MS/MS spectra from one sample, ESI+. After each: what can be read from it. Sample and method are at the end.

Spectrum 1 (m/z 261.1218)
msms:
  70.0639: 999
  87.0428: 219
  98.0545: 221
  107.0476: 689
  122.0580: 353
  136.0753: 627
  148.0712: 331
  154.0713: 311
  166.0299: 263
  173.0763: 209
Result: Tentatively cyclo(tyrosyl-prolyl), O=C1NC(Cc2ccc(O)cc2)C(=O)N2CCCC12 or a related isomer (C14H16N2O3, [M+H]+). It comes off at 60 s.

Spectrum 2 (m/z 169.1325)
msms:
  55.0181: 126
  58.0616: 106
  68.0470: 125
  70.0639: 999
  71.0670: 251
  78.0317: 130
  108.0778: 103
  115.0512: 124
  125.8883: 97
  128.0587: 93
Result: Tentative composition C9H17N2O+. It comes off at 61 s.
Assigned peaks: 70.0639 C4H8N+ (C5H9NO lost) | 55.0181 C3H3O+

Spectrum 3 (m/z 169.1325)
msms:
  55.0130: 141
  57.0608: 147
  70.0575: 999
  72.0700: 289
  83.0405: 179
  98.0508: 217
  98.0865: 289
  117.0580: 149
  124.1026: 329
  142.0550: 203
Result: Tentative composition C9H17N2O+. This scan alone may not settle the call. Some main peaks are unassigned, so the spectrum may be mixed. It comes off at 62 s.

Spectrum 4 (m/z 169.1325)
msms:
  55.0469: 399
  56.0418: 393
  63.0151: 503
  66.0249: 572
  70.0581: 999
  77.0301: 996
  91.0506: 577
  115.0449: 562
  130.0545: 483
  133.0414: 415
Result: Tentative composition C9H17N2O+. This scan alone may not settle the call. Some main peaks are unassigned, so the spectrum may be mixed. It comes off at 62 s.

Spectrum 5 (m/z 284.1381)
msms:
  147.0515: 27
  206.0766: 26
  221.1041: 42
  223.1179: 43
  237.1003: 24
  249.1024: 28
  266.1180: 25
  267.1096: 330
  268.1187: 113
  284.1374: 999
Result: Ion C16H18N3O2+, likely [M+H]+ of C16H17N3O2; structure open. It comes off at 63 s.
Assigned peaks: 284.1374 precursor | 267.1096 C16H15N2O2+ (NH3 lost) | 249.1024 C16H13N2O+ (H2O + NH3 lost) | 237.1003 C15H13N2O+ (CH5NO lost)

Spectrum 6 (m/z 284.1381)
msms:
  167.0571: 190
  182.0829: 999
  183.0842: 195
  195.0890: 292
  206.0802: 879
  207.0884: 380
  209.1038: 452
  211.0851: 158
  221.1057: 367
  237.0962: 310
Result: Tentative composition C16H18N3O2+. Some main peaks are unassigned, so the spectrum may be mixed. It comes off at 64 s.

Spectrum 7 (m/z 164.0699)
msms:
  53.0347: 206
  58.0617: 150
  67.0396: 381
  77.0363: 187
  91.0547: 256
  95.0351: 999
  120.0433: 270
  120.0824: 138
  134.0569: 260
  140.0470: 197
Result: Ion C9H10NO2+, likely [M+H]+ of C9H9NO2; structure open. It comes off at 65 s.

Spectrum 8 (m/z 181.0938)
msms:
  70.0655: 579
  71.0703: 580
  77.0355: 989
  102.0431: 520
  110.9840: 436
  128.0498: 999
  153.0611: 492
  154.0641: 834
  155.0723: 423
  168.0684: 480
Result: Small ions: 70.0655 C4H8N+. Formula: undetermined. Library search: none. It comes off at 65 s.

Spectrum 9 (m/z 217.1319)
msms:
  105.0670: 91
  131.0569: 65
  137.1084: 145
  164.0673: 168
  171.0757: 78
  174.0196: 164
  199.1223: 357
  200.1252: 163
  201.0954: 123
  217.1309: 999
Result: Tentative composition C11H18N2NaO+. This ion alone may not settle the call. It comes off at 67 s.

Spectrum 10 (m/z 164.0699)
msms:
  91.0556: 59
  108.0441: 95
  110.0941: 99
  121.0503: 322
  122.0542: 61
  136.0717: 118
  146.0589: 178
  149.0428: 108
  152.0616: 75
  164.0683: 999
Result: Composition C9H10NO2+; not identified further. It comes off at 68 s.

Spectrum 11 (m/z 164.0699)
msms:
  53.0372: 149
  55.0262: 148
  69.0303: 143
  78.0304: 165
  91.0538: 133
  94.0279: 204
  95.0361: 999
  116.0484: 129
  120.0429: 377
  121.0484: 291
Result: Ion C9H10NO2+, likely [M+H]+ of C9H9NO2; structure open. It comes off at 68 s.
Assigned peaks: 120.0429 C7H6NO+ (C2H4O lost) | 116.0484 C8H6N+ (CH4O2 lost) | 94.0279 C5H4NO+ (C4H6O lost) | 91.0538 C7H7+ (C2H3NO2 lost) | 53.0372 C4H5+
Candidates, with the chance of each: Adrenalone, CNCC(=O)c1ccc(O)c(O)c1 as [M+H-H2O]+ 0.07 | 3-(2-aminophenyl)-3-oxopropanal, Nc1ccccc1C(=O)CC=O as [M+H]+ 0.04 | not listed 0.89

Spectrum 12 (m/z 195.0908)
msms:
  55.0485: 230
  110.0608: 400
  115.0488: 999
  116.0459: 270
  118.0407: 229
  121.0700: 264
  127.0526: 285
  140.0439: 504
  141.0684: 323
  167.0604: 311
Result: Tentative composition C13H11N2+. Some main peaks are unassigned, so the spectrum may be mixed. It comes off at 69 s.

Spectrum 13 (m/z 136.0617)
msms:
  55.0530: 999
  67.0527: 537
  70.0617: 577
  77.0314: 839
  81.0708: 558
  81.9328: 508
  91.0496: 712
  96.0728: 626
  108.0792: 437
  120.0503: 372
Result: Small ions: 55.0530 C4H7+. Formula: undetermined. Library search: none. It comes off at 69 s.

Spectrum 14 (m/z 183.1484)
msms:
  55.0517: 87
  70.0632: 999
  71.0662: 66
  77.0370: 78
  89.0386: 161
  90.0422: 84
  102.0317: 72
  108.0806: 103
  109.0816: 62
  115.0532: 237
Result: Tentative composition C10H19N2O+. Some main peaks are unassigned, so the spectrum may be mixed. It comes off at 71 s.

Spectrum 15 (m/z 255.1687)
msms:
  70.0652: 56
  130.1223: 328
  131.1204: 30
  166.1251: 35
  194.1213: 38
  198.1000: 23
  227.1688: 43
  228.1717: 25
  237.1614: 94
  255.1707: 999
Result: Tentative formulas, best first: C13H23N2O3+, score 0.89. Top candidate: [M+H]+ of C13H22N2O3. If C13H23N2O3+: assigned ions: 237.1614 C13H21N2O2+, 130.1223 C7H16NO+, 70.0652 C4H8N+. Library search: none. It comes off at 72 s.

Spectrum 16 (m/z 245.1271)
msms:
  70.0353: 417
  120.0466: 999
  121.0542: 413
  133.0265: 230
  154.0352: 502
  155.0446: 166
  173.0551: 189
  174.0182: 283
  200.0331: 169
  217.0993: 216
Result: Tentative composition C14H17N2O2+. This scan alone may not settle the call. Some main peaks are unassigned, so the spectrum may be mixed. It comes off at 78 s.

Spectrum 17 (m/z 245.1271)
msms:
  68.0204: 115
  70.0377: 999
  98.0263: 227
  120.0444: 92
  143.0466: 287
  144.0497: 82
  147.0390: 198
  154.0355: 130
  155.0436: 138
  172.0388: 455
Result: Tentative composition C14H17N2O2+. This scan alone may not settle the call. Some main peaks are unassigned, so the spectrum may be mixed. It comes off at 78 s.

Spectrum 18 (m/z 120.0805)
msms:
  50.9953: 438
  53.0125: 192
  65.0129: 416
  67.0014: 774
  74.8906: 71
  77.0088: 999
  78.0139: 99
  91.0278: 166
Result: Tentative composition C8H10N+. This scan alone may not settle the call. Some main peaks are unassigned, so the spectrum may be mixed. It comes off at 78 s.

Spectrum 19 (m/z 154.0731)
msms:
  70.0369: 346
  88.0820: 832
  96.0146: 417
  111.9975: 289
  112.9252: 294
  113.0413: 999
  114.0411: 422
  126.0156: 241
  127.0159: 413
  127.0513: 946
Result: Tentative composition C5H8N5O+. This scan alone may not settle the call. It comes off at 78 s.

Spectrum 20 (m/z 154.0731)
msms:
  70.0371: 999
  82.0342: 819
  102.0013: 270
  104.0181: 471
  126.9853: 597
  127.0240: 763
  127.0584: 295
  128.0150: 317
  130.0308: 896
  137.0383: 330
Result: Tentative composition C5H8N5O+. This scan alone may not settle the call. Some main peaks are unassigned, so the spectrum may be mixed. It comes off at 78 s.

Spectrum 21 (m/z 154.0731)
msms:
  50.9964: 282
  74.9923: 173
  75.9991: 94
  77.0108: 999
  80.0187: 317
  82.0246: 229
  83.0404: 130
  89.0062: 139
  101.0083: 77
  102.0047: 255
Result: Tentative composition C5H8N5O+. This scan alone may not settle the call. Some main peaks are unassigned, so the spectrum may be mixed. It comes off at 79 s.

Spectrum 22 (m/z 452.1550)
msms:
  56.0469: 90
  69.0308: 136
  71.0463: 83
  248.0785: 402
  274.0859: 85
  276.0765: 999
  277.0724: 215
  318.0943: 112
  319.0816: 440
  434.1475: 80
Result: Formula: undetermined. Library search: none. It comes off at 80 s.

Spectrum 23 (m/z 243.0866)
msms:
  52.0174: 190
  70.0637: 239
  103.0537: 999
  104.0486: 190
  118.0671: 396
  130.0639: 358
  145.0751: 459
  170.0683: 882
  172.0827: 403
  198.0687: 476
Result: Tentatively lumichrome, Cc1cc2nc3[nH]c(=O)[nH]c(=O)c3nc2cc1C (C12H10N4O2, [M+H]+). It comes off at 81 s.

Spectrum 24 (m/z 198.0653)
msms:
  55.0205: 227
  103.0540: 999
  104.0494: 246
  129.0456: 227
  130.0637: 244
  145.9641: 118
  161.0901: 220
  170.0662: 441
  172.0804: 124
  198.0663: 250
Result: Tentative composition C11H8N3O+. May be an in-source fragment. It comes off at 81 s.
Assigned peaks: 198.0663 precursor | 130.0637 C9H8N+ (C2N2O lost) | 129.0456 C8H5N2+ (C3H3NO lost) | 104.0494 C7H6N+ (C4H2N2O lost) | 103.0540 C8H7+ (C3HN3O lost)

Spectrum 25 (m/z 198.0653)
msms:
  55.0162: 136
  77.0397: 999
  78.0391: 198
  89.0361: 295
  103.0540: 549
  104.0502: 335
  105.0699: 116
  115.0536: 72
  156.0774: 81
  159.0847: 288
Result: Tentative composition C11H8N3O+. May be an in-source fragment. It comes off at 81 s.
Assigned peaks: 115.0536 C9H7+ (C2HN3O lost) | 104.0502 C7H6N+ (C4H2N2O lost) | 103.0540 C8H7+ (C3HN3O lost) | 77.0397 C6H5+

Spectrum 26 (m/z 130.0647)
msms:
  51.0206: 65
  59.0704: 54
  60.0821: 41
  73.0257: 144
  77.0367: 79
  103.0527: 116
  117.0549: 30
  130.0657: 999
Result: Tentative composition C9H8N+. It comes off at 81 s.

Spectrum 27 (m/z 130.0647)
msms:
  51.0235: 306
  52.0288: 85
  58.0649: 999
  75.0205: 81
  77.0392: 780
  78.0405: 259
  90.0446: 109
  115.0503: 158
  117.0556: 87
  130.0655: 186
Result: Composition C9H8N+; not identified further. It comes off at 81 s.

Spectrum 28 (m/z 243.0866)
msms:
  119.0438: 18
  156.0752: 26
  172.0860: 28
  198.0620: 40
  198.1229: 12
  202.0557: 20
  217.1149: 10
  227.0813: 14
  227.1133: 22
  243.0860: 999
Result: Ion C12H11N4O2+, likely [M+H]+ of C12H10N4O2; structure open. It comes off at 83 s.

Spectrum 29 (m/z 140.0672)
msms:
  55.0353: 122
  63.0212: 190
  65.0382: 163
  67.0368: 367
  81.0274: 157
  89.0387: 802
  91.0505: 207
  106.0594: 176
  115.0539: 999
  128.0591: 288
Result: Tentative composition C5H11NNaO2+. This scan alone may not settle the call. Some main peaks are unassigned, so the spectrum may be mixed. It comes off at 85 s.

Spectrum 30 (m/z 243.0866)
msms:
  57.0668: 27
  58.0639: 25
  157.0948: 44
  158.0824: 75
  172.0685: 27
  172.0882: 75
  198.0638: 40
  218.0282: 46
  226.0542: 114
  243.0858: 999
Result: Composition C12H11N4O2+; not identified further. This scan alone may not settle the call. It comes off at 85 s.

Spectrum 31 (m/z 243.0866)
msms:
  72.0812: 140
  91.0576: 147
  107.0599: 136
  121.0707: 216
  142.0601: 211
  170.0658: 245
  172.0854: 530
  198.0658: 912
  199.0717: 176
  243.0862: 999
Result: Tentatively lumichrome, Cc1cc2nc3[nH]c(=O)[nH]c(=O)c3nc2cc1C (C12H10N4O2, [M+H]+). It comes off at 85 s.

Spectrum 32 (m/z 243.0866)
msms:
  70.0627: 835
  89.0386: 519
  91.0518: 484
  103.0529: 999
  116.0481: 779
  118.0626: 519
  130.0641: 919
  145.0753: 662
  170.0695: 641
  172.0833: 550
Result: Tentatively lumichrome, Cc1cc2nc3[nH]c(=O)[nH]c(=O)c3nc2cc1C (C12H10N4O2, [M+H]+). It comes off at 85 s.
Assigned peaks: 170.0695 C10H8N3+ (C2H3NO2 lost) | 145.0753 C9H9N2+ (C3H2N2O2 lost) | 130.0641 C9H8N+ | 116.0481 C8H6N+ | 103.0529 C8H7+ | 89.0386 C7H5+
Candidates for C12H10N4O2 [M+H]+, with the chance of each: lumichrome, Cc1cc2nc3[nH]c(=O)[nH]c(=O)c3nc2cc1C 0.58 | not listed 0.42

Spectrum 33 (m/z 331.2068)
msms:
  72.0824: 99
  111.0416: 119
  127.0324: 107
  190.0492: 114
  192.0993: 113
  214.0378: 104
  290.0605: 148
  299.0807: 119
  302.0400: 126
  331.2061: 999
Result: Formula: undetermined. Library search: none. It comes off at 85 s.

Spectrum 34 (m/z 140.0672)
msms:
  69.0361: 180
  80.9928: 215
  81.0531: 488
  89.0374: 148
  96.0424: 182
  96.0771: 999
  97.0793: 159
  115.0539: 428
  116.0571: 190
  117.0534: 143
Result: Tentative composition C5H11NNaO2+. This scan alone may not settle the call. It comes off at 87 s.
Assigned peaks: 96.0771 C4H11NNa+ (CO2 lost) | 96.0424 C3H7NNaO+ (C2H4O lost)

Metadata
Source: Antarctic bacteria
Mass spectrometer: Agilent QTOF
Preparation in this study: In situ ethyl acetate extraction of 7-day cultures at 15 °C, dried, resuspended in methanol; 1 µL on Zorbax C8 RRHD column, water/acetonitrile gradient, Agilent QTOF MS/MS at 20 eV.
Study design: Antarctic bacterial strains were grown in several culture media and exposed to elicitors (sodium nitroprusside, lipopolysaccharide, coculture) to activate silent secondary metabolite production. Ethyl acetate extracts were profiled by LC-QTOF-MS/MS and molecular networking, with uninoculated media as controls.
Run details: treatment: untreated control; medium: R2YE
Data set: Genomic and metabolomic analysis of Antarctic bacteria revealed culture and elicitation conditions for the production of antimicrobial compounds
Tags: Metabolome, Antarctic, Bacteria
